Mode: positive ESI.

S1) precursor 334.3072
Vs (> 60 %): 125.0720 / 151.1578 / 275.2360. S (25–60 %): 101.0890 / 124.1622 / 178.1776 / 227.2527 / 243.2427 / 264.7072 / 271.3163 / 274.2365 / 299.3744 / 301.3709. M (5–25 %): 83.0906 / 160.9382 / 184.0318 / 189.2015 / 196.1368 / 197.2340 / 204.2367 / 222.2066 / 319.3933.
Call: Ion formula probably C22H40NO+. A better scan would help confirm this. Some main peaks are unassigned, so the spectrum may be mixed. Retention 36.8 min.

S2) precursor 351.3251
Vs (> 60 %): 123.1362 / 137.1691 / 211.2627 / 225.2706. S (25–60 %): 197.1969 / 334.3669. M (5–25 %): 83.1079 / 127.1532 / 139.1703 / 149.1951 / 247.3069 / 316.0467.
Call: The ion is C23H43O2+. A better scan would help confirm this. Some main peaks are unassigned, so the spectrum may be mixed. Retention 36.6 min.

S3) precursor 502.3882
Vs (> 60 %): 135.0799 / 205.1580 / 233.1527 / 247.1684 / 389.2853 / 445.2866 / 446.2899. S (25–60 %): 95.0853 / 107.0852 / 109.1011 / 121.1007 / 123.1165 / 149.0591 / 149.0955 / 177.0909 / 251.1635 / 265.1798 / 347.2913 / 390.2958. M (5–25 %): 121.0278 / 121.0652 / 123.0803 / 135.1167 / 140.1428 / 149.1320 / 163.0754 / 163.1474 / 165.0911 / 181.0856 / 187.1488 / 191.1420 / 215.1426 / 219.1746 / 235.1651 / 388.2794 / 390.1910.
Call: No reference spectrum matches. No formula scored well. Low-mass fragments fit 123.1165 C9H15+, 121.1007 C9H13+, 109.1011 C8H13+, 107.0852 C8H11+, 95.0853 C7H11+. Retention 36.1 min.

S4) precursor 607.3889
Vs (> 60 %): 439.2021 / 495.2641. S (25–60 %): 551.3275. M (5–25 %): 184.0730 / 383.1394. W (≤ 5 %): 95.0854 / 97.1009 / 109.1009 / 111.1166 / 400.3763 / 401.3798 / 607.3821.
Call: Fragments: 551.3275 C34H48O4P+, 495.2641 C30H40O4P+, 439.2021 C26H32O4P+, 383.1394 C22H24O4P+. Ion C38H56O4P+, likely [M+H]+ of C38H55O4P; structure open. Retention 36.5 min.
Candidates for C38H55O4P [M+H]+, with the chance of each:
  CC(C)(C)c1ccc(OP(=O)(Oc2ccc(C(C)(C)C)cc2C(C)(C)C)Oc2ccc(C(C)(C)C)cc2C(C)(C)C)cc1 (in silico) 0.16
  (2-tert-butylphenyl) bis(2,4-ditert-butylphenyl) phosphate, CC(C)(C)c1ccc(OP(=O)(Oc2ccccc2C(C)(C)C)Oc2ccc(C(C)(C)C)cc2C(C)(C)C)c(C(C)(C)C)c1 0.04
  other 0.80

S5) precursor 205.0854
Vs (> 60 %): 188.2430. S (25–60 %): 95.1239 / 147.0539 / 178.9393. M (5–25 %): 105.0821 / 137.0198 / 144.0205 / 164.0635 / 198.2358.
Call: The ion is C12H13O3+. A better scan would help confirm this. Some main peaks are unassigned, so the spectrum may be mixed. Retention 36.3 min.

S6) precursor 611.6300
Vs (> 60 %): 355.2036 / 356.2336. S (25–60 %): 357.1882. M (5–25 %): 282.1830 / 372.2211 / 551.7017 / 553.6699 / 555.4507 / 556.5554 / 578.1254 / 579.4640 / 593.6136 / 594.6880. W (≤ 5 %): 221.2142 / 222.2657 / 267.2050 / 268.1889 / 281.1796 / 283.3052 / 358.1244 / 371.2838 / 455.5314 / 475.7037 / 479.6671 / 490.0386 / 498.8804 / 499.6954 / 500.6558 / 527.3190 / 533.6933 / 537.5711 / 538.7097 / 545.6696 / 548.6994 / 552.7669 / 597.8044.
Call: Likely siloxane background ion. A better scan would help confirm this. Retention 36.8 min.

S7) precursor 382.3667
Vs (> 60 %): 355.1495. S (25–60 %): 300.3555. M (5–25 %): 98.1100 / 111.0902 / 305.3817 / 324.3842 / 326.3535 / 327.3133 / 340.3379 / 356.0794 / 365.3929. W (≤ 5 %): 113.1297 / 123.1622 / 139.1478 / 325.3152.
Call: The ion is C24H48NO2+. A better scan would help confirm this. Some main peaks are unassigned, so the spectrum may be mixed. Retention 36.4 min.

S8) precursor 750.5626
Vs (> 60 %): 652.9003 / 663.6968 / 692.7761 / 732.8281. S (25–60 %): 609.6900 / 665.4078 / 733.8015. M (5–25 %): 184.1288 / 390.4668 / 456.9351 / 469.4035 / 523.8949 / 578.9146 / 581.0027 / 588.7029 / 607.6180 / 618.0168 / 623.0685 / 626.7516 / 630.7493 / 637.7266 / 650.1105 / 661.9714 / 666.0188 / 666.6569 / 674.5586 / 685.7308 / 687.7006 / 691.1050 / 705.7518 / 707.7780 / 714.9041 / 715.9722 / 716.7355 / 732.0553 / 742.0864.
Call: Ion formula probably C40H81NO9P+. Some main peaks are unassigned, so the spectrum may be mixed. Retention 36.5 min.

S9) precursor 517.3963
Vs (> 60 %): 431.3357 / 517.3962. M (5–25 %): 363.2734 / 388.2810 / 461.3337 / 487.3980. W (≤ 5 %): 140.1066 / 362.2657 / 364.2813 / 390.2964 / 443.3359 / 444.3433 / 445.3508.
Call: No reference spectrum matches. Formula candidates: C26H53N4O6+ (score 0.09, explains 100%). Retention 36.4 min.

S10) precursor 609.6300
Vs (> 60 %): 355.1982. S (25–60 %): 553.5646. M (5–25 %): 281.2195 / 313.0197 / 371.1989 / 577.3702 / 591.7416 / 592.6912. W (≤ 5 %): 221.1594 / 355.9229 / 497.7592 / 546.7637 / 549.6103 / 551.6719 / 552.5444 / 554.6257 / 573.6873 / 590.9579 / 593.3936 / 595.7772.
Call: Likely siloxane background ion. A better scan would help confirm this. Retention 36.6 min.

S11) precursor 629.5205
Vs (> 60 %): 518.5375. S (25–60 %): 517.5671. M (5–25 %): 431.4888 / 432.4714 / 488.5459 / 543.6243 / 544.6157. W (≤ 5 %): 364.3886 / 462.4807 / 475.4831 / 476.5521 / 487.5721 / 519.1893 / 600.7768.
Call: Likely inorganic or metal-containing ion. Retention 36.7 min.

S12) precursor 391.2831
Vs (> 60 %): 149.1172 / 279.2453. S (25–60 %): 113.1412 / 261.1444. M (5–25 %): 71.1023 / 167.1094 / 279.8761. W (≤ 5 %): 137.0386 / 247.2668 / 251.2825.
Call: Ion formula probably C24H39O4+. Some main peaks are unassigned, so the spectrum may be mixed. Retention 36.7 min.

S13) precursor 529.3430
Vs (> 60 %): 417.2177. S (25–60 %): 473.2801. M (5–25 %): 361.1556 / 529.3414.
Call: Peaks explained: 473.2801 C28H42O4P+, 417.2177 C24H34O4P+, 361.1556 C20H26O4P+. Ion formula probably C32H50O4P+. Retention 36.5 min.

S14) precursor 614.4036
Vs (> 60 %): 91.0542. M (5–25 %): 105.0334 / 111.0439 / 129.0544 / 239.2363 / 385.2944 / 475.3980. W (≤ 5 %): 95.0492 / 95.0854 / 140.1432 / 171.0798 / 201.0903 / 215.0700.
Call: Assigned ions: 129.0544 C6H9O3+, 111.0439 C6H7O2+, 91.0542 C7H7+. Ion C36H56NO7+, likely [M+NH4]+ of C36H52O7; structure open. Retention 36.7 min.
Candidates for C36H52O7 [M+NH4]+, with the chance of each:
  CCCCCCCCCCCCCCCC(=O)OCC(O)C1OC(c2ccccc2)OC2COC(c3ccccc3)OC21 0.18
  CC(C)CCCCCCCCCCCCC(=O)OCC(O)C1OC(c2ccccc2)OC2COC(c3ccccc3)OC21 0.10
  other 0.72

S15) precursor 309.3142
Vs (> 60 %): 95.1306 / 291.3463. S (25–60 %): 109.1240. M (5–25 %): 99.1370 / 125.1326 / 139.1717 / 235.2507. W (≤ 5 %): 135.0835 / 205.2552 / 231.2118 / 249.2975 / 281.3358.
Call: The ion is C21H41O+. A better scan would help confirm this. Some main peaks are unassigned, so the spectrum may be mixed. Retention 36.4 min.

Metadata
Sample origin: Homo sapiens
Acquired on: LTQ Orbitrap Velos
Study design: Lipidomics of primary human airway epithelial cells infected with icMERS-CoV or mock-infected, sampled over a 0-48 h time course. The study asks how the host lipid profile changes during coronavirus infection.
Sample metadata: time: 48 h; method: lipidomics LC-MS/MS positive mode, HSS T3 column, LTQ Orbitrap Velos; treatment: icMERS-CoV infection; material: primary human airway epithelial cells
Data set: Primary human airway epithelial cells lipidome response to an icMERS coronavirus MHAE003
